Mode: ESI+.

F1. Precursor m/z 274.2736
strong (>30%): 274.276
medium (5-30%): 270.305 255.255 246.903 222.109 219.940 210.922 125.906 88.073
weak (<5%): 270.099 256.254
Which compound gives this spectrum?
Ion formula probably C16H36NO2+. Elutes at 3.7 min.

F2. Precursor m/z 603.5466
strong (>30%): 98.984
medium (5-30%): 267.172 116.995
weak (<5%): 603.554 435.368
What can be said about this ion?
Formula candidates: C36H76O4P+, score 0.30. Elutes at 8.2 min.

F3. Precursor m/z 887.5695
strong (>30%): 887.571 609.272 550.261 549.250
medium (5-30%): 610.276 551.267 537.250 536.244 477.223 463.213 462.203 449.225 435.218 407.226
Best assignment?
Ion formula probably C55H75N4O6+. This spectrum alone may not be enough to confirm it. Confidence 0.55. Elutes at 8.3 min.
Peak assignments: 407.226: C20H31N4O5+; 449.225: C35H29+; 477.223: C36H29O+; 536.244: C34H34NO5+; 537.250: C32H33N4O4+; 549.250: C33H33N4O4+; 550.261: C35H36NO5+; 609.272: C35H37N4O6+; 887.571: C55H75N4O6+ (precursor)

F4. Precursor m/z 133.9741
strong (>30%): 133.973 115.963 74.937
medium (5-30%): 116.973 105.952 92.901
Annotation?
Likely inorganic or metal-containing ion. This scan alone may not settle the call. Confidence 0.74. Elutes at 12.7 min.

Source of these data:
Mass spectrometer: maXis
Sample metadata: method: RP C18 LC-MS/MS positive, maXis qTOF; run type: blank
Title: AMG 500 antibiotics 09222016
